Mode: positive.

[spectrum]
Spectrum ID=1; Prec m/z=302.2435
• 302.244 : 3777 C15H32N3O3+ (precursor)
• 244.174 : 1703
• 243.170 : 10000 C12H23N2O3+ (loss of C3H9N)
• 215.175 : 419 C11H23N2O2+ (loss of C4H9NO)
• 199.141 : 992
• 197.166 : 402 C11H21N2O+ (loss of C4H11NO2)
• 184.097 : 230
• 138.094 : 277
Assignment: Tentative composition C15H32N3O3+. Retention 0.3 min.

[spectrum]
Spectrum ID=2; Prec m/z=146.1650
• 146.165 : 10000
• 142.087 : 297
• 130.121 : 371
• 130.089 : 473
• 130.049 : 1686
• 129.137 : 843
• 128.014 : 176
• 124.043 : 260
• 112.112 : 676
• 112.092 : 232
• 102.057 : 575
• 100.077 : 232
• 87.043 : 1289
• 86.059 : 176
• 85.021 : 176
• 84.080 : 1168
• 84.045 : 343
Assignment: Composition C7H20N3+; not identified further. This scan alone may not settle the call. Retention 0.3 min.

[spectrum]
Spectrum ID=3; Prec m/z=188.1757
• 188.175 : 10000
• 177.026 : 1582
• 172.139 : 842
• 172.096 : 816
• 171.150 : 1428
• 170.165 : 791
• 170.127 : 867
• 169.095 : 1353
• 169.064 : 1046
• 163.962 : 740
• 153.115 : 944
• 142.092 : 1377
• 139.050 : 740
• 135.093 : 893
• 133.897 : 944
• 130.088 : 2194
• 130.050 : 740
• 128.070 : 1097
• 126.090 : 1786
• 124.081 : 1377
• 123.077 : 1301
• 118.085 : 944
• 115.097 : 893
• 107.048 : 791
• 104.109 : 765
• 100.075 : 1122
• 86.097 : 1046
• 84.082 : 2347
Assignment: C9H22N3O+; most likely C9H21N3O as [M+H]+. No structure assigned. Retention 0.3 min.

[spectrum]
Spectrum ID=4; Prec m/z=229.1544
• 229.154 : 10000 C11H21N2O3+ (precursor)
• 215.059 : 67
• 210.087 : 57
• 207.022 : 70
• 205.019 : 156
• 183.079 : 57
• 172.071 : 55
• 171.076 : 60 C7H11N2O3+ (loss of C4H10)
• 170.081 : 112 C8H12NO3+ (loss of C3H9N)
• 169.093 : 64
• 164.078 : 79
• 158.117 : 61 C8H16NO2+ (loss of C3H5NO)
• 143.087 : 83
• 142.087 : 1378 C7H12NO2+ (loss of C4H9NO)
• 137.111 : 61
• 126.055 : 51
• 124.076 : 144 C7H10NO+ (loss of C4H11NO2)
• 121.029 : 51
• 114.094 : 153
• 114.058 : 137
• 113.045 : 65
• 112.050 : 693
• 100.077 : 735 C5H10NO+ (loss of C6H11NO2)
• 86.089 : 52
• 84.081 : 79 C5H10N+ (loss of C6H11NO3)
• 81.035 : 60
Assignment: C11H21N2O3+; most likely C11H20N2O3 as [M+H]+. No structure assigned. Retention 0.3 min.

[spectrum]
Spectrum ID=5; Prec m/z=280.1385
• 280.138 : 7104 C11H22NO7+ (precursor)
• 264.132 : 1027
• 263.134 : 2969
• 263.109 : 858
• 262.126 : 10000 C11H20NO6+ (loss of H2O)
• 262.094 : 2913
• 262.063 : 1154
• 261.147 : 1350
• 244.115 : 2250
• 244.076 : 717
• 216.122 : 675 C10H18NO4+ (loss of CH2O2 + H2O)
• 207.051 : 816
• 202.110 : 787
• 196.092 : 1309
• 173.127 : 619
• 172.098 : 689 C8H14NO3+ (loss of C3H8O4)
• 162.079 : 605
• 150.059 : 1069
• 136.072 : 591
• 133.058 : 661
• 132.062 : 830
• 131.086 : 900 C10H11+ (loss of CH11NO7)
• 130.090 : 1730
• 119.085 : 689 C9H11+ (loss of C2H11NO7)
• 104.051 : 577
• 102.126 : 534
• 86.097 : 689 C5H12N+ (loss of C6H10O7)
• 84.082 : 1069
Assignment: C11H22NO7+; most likely C11H21NO7 as [M+H]+. No structure assigned. Likely class: Carboxylic acids and derivatives. This scan alone may not settle the call. Retention 0.4 min.
Structure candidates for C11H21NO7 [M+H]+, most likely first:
  CC(C)C(NCC(=O)C(O)C(O)C(O)CO)C(=O)O (9%)
  N-(1-Deoxy-1-fructosyl)valine, CC(C)C(NCC1(O)OC(CO)C(O)C1O)C(=O)O (7%)
  N-(1-deoxy-fructopyranos-1-yl)-valine betaine, CC(C)C(NCC1(O)OCC(O)C(O)C1O)C(=O)O (7%)
  none of these (77%)

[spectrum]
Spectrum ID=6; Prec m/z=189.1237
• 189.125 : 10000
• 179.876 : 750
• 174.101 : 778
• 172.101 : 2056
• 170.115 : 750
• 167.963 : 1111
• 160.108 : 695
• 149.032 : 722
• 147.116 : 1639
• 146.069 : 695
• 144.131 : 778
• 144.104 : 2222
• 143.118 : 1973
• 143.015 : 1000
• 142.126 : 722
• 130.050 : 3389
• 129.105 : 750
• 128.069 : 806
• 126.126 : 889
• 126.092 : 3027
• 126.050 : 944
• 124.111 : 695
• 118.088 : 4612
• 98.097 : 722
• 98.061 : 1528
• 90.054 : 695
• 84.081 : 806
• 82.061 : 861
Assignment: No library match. No formula scored well. Neutral losses: CH2O2 to 143.118, C3H9N to 130.050, C3H9NO2 to 98.061. Low-mass fragments fit 143.118 C7H15N2O+, 130.050 C5H8NO3+, 98.097 C6H12N+, 98.061 C5H8NO+, 90.054 C3H8NO2+, 84.081 C5H10N+. Commonly read as 84.081 (lysine or pipecolate immonium), though other structures fit. Retention 0.4 min.

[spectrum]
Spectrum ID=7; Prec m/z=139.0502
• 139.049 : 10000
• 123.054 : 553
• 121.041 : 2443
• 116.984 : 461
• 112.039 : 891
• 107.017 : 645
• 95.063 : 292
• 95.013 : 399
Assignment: Composition C6H7N2O2+; not identified further. This scan alone may not settle the call. Retention 0.4 min.

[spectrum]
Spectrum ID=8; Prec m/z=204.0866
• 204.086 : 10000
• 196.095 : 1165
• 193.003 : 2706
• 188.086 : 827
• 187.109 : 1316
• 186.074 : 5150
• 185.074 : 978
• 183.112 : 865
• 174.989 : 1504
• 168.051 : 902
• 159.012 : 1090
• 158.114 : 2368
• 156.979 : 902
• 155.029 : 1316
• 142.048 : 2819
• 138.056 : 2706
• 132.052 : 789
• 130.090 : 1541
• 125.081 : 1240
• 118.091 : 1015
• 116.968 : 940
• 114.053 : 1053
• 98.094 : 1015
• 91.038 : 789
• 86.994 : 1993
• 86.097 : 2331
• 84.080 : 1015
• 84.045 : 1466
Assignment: C8H14NO5+; most likely C8H13NO5 as [M+H]+. No structure assigned. Retention 0.4 min.

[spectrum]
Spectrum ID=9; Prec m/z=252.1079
• 252.107 : 2437 C10H14N5O3+ (precursor)
• 241.009 : 451
• 236.101 : 465
• 236.065 : 366
• 227.041 : 437
• 226.015 : 394
• 221.120 : 451
• 207.123 : 408
• 205.092 : 380
• 178.073 : 366
• 167.082 : 352
• 163.067 : 493
• 162.059 : 451
• 150.061 : 465
• 148.066 : 366
• 143.989 : 352
• 143.011 : 423
• 139.041 : 352
• 137.047 : 4380
• 136.061 : 10000 C5H6N5+ (loss of C5H8O3)
• 133.073 : 493
• 129.984 : 479
• 126.060 : 465
• 120.038 : 408
• 111.974 : 437
• 110.067 : 352
• 86.062 : 352
• 84.082 : 394
Assignment: C10H14N5O3+; most likely C10H13N5O3 as [M+H]+. No structure assigned. This scan alone may not settle the call. Retention 0.5 min.
Structure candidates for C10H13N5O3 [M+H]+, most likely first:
  cordycepin, Nc1ncnc2c1ncn2C1OC(CO)CC1O (7%)
  5'-deoxyadenosine, CC1OC(n2cnc3c(N)ncnc32)C(O)C1O (3%)
  Deoxyadenosine, Nc1ncnc2c1ncn2C1CC(O)C(CO)O1 (3%)
  none of these (87%)

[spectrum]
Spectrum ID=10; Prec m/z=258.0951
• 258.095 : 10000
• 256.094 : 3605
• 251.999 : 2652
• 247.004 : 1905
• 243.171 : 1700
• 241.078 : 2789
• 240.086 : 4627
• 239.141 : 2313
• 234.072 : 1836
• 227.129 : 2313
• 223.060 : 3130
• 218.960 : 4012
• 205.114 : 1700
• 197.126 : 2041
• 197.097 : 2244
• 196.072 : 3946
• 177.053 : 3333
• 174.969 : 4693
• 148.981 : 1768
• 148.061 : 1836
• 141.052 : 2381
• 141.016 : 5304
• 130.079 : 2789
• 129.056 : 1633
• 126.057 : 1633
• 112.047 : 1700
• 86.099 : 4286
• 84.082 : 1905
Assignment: Tentative composition C9H17NNaO6+. Another ion of the same compound would help confirm this. Retention 0.5 min.

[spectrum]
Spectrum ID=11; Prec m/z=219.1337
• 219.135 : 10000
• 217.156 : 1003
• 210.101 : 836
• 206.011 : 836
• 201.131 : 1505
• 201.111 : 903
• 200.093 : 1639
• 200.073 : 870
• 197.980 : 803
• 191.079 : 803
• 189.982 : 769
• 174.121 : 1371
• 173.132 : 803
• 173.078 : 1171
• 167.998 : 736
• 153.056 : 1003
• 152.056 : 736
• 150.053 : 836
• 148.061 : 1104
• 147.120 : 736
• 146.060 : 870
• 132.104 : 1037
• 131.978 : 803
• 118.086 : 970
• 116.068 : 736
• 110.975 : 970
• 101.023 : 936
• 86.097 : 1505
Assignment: Tentative composition C9H19N2O4+. This scan alone may not settle the call. Retention 0.5 min.

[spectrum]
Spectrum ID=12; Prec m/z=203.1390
• 203.138 : 7842 C9H19N2O3+ (precursor)
• 200.149 : 1033
• 192.061 : 851
• 192.023 : 1246
• 186.081 : 699
• 185.132 : 669
• 179.116 : 912
• 177.112 : 912
• 176.112 : 1033
• 161.996 : 821
• 158.119 : 2615
• 157.141 : 1489
• 157.052 : 851
• 156.078 : 1246
• 155.073 : 729
• 149.059 : 790
• 147.113 : 699 C6H15N2O2+ (loss of C3H4O)
• 144.099 : 760
• 143.121 : 1277
• 140.075 : 1671
• 136.087 : 912
• 134.994 : 1216
• 132.100 : 3677 C6H14NO2+ (loss of C3H5NO)
• 130.080 : 912
• 111.092 : 912 C6H11N2+ (loss of C3H8O3)
• 98.097 : 760 C6H12N+ (loss of C3H7NO3)
• 86.097 : 10000 C5H12N+ (loss of C4H7NO3)
• 84.077 : 699
Assignment: C9H19N2O3+; most likely C9H18N2O3 as [M+H]+. No structure assigned. Likely class: Carboxylic acids and derivatives. Retention 0.6 min.

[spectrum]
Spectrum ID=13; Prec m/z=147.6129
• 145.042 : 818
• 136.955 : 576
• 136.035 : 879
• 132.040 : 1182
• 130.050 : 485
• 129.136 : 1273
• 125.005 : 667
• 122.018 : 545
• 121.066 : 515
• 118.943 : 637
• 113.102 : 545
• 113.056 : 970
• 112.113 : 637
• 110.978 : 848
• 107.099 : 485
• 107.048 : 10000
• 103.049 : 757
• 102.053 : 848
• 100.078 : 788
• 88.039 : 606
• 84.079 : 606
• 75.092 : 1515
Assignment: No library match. No formula scored well. Retention 0.6 min.

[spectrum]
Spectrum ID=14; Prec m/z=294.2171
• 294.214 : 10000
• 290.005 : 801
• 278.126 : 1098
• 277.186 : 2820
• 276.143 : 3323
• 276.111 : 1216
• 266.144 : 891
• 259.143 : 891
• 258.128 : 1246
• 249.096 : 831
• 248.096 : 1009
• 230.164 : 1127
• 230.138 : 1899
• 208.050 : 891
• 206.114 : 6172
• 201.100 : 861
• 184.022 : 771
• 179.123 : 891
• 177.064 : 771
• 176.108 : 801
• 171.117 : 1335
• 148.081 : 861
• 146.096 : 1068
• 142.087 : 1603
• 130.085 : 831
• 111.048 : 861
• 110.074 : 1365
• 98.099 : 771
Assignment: Tentative composition C16H28N3O2+. This scan alone may not settle the call. Retention 0.6 min.

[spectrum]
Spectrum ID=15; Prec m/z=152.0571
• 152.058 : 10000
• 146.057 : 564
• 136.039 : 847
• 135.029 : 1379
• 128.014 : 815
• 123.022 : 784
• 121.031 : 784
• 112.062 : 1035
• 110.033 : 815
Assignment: Tentative composition C5H6N5O+. Retention 0.6 min.

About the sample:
Species: Mus musculus
Mass spectrometer: maXis
Material: cecum
Title: CalTech murine model autism study
